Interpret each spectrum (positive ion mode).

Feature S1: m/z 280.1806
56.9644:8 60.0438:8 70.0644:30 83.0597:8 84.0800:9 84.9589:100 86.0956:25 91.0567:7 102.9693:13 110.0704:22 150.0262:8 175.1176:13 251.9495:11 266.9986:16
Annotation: Fragments with one fitting formula: 110.0704 C5H8N3+, 86.0956 C5H12N+, 84.0800 C5H10N+, 83.0597 C4H7N2+, 70.0644 C4H8N+, 60.0438 C2H6NO+. No formula scored well. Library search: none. RT = 8.0 min

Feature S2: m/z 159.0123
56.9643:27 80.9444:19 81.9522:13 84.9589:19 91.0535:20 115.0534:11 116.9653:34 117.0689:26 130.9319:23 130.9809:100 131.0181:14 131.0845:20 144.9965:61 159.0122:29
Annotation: Precursor loses CO to 131.0181, C2H4 to 130.9809, C3H6 to 116.9653. No formula scored well. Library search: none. RT = 8.0 min

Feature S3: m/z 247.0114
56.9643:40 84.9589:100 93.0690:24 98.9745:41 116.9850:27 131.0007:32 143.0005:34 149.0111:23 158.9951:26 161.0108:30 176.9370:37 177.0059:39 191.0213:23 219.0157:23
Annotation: Probably not a sample metabolite as such: calcium adduct ion, CaC7H11O7+. RT = 8.0 min

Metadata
Organism: Homo sapiens
MS platform: Orbitrap Fusion Lumos
Material: plasma (NIST RM 8231 suite)
Extract: cold ethanol protein precipitation
Group: suite 3 material A
Method: C18 HSS T3, positive mode
Title: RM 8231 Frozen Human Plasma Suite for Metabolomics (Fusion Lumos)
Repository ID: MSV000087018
